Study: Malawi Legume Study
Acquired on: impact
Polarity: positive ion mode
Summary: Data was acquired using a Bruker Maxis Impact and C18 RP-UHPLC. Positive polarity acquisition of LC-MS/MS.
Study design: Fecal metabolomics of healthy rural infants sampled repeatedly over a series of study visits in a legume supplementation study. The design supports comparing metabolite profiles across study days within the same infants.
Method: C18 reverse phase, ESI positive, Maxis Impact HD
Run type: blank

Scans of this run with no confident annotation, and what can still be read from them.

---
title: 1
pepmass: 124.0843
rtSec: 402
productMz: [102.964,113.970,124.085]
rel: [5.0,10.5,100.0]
Best ion formula, uncertain: C4H11N3Na+. This scan alone may not settle the call.

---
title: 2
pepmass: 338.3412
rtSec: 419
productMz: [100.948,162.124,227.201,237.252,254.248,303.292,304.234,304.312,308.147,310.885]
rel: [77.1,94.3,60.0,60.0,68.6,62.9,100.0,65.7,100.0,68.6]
Best ion formula, uncertain: C22H44NO+. This scan alone may not settle the call.

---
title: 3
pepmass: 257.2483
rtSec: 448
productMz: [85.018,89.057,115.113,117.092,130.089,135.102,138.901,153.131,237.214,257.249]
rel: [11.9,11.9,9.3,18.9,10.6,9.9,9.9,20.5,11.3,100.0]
C16H33O2+; most likely C16H32O2 as [M+H]+. No structure assigned.

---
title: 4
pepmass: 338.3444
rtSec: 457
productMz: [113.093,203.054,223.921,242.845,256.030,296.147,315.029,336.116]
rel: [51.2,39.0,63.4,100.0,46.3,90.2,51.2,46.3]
Best ion formula, uncertain: C22H44NO+. This scan alone may not settle the call.

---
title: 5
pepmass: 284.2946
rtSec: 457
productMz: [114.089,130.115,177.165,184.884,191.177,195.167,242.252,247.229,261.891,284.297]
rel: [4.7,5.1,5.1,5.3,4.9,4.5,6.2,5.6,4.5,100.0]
Best ion formula, uncertain: C18H38NO+. This scan alone may not settle the call.

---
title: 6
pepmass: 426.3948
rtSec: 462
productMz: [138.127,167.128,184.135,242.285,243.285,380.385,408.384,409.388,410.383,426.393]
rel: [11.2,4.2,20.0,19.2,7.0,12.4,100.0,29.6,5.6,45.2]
Ion formula C26H52NO3+; adduct and structure open. This scan alone may not settle the call. Estimated probability 0.96.
Peaks:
  426.393 C26H52NO3+ precursor
  408.384 C26H50NO2+ (H2O lost)
  242.285 C16H36N+
  184.135 C10H18NO2+
  138.127 C9H16N+

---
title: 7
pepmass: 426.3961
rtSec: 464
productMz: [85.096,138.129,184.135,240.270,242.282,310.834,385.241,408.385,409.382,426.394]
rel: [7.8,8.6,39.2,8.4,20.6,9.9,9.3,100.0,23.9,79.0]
C26H52NO3+; most likely C26H51NO3 as [M+H]+. No structure assigned. This scan alone may not settle the call. Estimated probability 0.72.
Peaks:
  426.394 C26H52NO3+ precursor
  408.385 C26H50NO2+ (H2O lost)
  240.270 C16H34N+
  138.129 C9H16N+

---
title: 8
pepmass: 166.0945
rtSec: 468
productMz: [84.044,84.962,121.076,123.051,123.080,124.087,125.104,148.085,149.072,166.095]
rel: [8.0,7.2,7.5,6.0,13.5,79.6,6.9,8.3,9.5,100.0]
Best ion formula, uncertain: C6H13N3NaO+. This scan alone may not settle the call. Estimated probability 0.50.
Peaks:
  166.095 C6H13N3NaO+ precursor
  148.085 C6H11N3Na+ (H2O lost)
  124.087 C6H10N3+ (H3NaO lost)
  84.044 C4H6NO+ (C2H7N2Na lost)

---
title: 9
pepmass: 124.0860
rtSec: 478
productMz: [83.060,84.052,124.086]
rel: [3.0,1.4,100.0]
Best ion formula, uncertain: C6H10N3+. This scan alone may not settle the call. Estimated probability 0.73.
Peaks:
  124.086 C6H10N3+ precursor
  83.060 C4H7N2+ (C2H3N lost)

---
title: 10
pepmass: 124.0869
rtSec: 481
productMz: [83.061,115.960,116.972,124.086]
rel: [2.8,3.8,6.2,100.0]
Ion formula C6H10N3+; adduct and structure open. This scan alone may not settle the call.

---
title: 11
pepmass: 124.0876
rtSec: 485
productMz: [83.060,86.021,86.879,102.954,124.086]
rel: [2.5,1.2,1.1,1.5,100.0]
Best ion formula, uncertain: C6H10N3+.

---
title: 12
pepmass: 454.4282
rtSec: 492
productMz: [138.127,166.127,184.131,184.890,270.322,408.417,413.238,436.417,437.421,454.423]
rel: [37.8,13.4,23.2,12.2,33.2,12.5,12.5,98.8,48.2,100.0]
Best ion formula, uncertain: C28H56NO3+. Estimated probability 0.81.
Peaks:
  454.423 C28H56NO3+ precursor
  436.417 C28H54NO2+ (H2O lost)
  408.417 C27H54NO+ (CH2O2 lost)
  138.127 C9H16N+

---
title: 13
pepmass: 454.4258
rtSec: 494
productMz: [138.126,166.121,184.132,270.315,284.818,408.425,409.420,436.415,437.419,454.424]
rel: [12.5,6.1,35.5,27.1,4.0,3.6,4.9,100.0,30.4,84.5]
Tentatively 10-(octadecylamino)-10-oxodecanoic acid, CCCCCCCCCCCCCCCCCCNC(=O)CCCCCCCCC(=O)O or a related isomer (C28H55NO3, [M+H]+). Estimated probability 0.67.
Peaks:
  454.424 C28H56NO3+ precursor
  436.415 C28H54NO2+ (H2O lost)
  270.315 C18H40N+
  184.132 C10H18NO2+
  166.121 C10H16NO+
Possible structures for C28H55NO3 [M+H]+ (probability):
  0.67 10-(octadecylamino)-10-oxodecanoic acid, CCCCCCCCCCCCCCCCCCNC(=O)CCCCCCCCC(=O)O
  0.33 none of these

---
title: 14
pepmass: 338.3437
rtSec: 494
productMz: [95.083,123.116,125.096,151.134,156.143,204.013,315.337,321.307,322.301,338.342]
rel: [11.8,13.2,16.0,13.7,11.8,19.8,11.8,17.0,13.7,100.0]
Ion formula C22H44NO+; adduct and structure open. This scan alone may not settle the call.

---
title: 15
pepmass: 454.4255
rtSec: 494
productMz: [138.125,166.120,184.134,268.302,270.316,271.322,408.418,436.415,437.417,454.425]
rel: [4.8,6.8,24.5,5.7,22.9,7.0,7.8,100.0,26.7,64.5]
Tentatively 10-(octadecylamino)-10-oxodecanoic acid, CCCCCCCCCCCCCCCCCCNC(=O)CCCCCCCCC(=O)O or a related isomer (C28H55NO3, [M+H]+). Class: Fatty Acyls. Estimated probability 0.66.
Peaks:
  454.425 C28H56NO3+ precursor
  436.415 C28H54NO2+ (H2O lost)
  408.418 C27H54NO+ (CH2O2 lost)
  270.316 C18H40N+
  268.302 C18H38N+
  184.134 C10H18NO2+
Possible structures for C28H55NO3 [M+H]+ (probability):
  0.66 10-(octadecylamino)-10-oxodecanoic acid, CCCCCCCCCCCCCCCCCCNC(=O)CCCCCCCCC(=O)O
  0.34 none of these

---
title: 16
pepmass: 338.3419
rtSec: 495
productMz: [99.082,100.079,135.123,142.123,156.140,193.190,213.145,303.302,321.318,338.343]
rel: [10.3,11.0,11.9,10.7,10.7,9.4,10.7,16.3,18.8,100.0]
C22H44NO+; most likely C22H43NO as [M+H]+. No structure assigned.

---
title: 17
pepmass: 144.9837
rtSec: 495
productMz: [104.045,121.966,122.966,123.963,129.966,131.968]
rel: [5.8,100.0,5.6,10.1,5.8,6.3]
Best ion formula, uncertain: C5H2N2NaS+. This scan alone may not settle the call. Some main peaks are unassigned, so the spectrum may be mixed.

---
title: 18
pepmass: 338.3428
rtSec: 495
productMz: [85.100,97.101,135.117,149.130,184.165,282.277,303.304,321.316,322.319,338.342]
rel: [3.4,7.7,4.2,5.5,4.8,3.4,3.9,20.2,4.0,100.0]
C22H44NO+; most likely C22H43NO as [M+H]+. No structure assigned. Estimated probability 0.75.
Peaks:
  338.342 C22H44NO+ precursor
  321.316 C22H41O+ (NH3 lost)
  303.304 C22H39+ (H2O + NH3 lost)
  282.277 C18H36NO+ (C4H8 lost)
  135.117 C10H15+
  97.101 C7H13+

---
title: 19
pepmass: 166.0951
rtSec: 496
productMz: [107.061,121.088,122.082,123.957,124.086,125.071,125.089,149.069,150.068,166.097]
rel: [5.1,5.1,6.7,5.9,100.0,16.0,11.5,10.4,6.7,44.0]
Best ion formula, uncertain: C6H13N3NaO+. This scan alone may not settle the call.

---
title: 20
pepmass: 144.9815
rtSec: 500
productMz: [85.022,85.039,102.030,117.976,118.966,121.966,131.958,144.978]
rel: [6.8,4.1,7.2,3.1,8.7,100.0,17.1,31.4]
Likely inorganic or metal-containing ion. Estimated probability 0.80.

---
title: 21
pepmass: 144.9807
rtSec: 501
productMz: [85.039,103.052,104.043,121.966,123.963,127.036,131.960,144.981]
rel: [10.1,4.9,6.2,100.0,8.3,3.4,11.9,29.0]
Likely inorganic or metal-containing ion. Estimated probability 0.80.

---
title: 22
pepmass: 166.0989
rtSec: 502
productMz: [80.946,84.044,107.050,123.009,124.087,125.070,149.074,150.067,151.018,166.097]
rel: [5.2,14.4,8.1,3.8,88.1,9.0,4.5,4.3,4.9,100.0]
C8H12N3O+; most likely C8H11N3O as [M+H]+. No structure assigned. Estimated probability 0.79.
Peaks:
  166.097 C8H12N3O+ precursor
  150.067 C7H8N3O+ (CH4 lost)
  125.070 C6H9N2O+ (C2H3N lost)
  124.087 C6H10N3+ (C2H2O lost)
  107.050 C7H7O+ (CH5N3 lost)
  84.044 C4H6NO+ (C4H6N2 lost)
Possible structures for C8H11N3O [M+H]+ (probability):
  0.08 CC(=O)Nc1ccc(C)c(N)n1 (in silico)
  0.08 N-(2,4-diaminophenyl)acetamide, CC(=O)Nc1ccc(N)cc1N
  0.04 CC(=O)Nc1nc(N)ccc1C (in silico)
  0.04 CC(=O)Nc1cc(C)cc(N)n1 (in silico)
  0.76 none of these

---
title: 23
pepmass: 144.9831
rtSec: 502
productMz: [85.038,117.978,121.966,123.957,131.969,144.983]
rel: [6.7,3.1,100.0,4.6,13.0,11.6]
Best ion formula, uncertain: C5H2N2NaS+. Some main peaks are unassigned, so the spectrum may be mixed.

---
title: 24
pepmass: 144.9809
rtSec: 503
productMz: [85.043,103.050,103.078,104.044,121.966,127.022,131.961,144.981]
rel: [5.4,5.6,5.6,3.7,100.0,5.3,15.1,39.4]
Likely inorganic or metal-containing ion. Estimated probability 0.80.

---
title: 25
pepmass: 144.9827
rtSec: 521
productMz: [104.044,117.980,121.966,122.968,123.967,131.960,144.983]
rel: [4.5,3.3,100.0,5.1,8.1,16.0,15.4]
Likely inorganic or metal-containing ion. Estimated probability 0.80.

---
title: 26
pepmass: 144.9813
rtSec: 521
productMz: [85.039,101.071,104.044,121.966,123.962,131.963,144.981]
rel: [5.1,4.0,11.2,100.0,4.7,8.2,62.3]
Likely inorganic or metal-containing ion. This scan alone may not settle the call. Estimated probability 0.74.

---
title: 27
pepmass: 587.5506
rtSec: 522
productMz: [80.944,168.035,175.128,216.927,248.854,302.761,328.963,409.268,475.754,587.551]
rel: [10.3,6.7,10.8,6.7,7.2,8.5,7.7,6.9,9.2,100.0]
Best ion formula, uncertain: C36H72N2NaO2+. This ion alone may not settle the call.

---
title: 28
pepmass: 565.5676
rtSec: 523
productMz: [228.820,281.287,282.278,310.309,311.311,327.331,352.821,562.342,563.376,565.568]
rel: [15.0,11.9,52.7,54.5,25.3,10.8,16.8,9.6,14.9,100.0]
Best ion formula, uncertain: C36H73N2O2+.

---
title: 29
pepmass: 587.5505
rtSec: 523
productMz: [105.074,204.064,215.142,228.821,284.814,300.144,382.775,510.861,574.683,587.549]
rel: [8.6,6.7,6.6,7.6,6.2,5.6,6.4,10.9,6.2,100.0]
Best ion formula, uncertain: C36H72N2NaO2+. This ion alone may not settle the call.

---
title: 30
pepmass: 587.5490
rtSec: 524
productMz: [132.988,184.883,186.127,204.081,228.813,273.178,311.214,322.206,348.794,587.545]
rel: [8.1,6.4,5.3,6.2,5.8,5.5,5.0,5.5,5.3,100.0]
Best ion formula, uncertain: C36H72N2NaO2+. This ion alone may not settle the call.

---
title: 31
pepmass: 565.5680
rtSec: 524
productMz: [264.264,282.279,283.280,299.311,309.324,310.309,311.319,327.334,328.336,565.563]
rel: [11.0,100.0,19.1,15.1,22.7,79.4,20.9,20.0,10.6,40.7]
Best ion formula, uncertain: C36H73N2O2+. Estimated probability 0.57.
Peaks:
  565.563 C36H73N2O2+ precursor
  310.309 C20H40NO+
  309.324 C20H41N2+
  282.279 C18H36NO+
Possible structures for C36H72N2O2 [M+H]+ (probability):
  0.18 N-[2-(hexadecanoylamino)ethyl]octadecanamide, CCCCCCCCCCCCCCCCCC(=O)NCCNC(=O)CCCCCCCCCCCCCCC
  0.09 N-[4-(hexadecanoylamino)butyl]hexadecanamide, CCCCCCCCCCCCCCCC(=O)NCCCCNC(=O)CCCCCCCCCCCCCCC
  0.73 none of these

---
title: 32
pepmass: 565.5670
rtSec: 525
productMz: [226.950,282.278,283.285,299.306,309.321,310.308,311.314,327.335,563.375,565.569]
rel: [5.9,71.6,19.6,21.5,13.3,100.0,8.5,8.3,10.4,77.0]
Best ion formula, uncertain: C36H73N2O2+.

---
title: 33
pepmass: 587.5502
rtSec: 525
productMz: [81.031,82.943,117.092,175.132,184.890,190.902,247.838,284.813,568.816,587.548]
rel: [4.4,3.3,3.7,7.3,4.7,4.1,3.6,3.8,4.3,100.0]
Best ion formula, uncertain: C36H72N2NaO2+. This ion alone may not settle the call.

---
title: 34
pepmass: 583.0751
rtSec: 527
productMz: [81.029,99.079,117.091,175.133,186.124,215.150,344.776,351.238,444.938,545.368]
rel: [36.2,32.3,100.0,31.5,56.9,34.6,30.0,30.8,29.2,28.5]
Likely inorganic or metal-containing ion. This scan alone may not settle the call. Estimated probability 0.77.
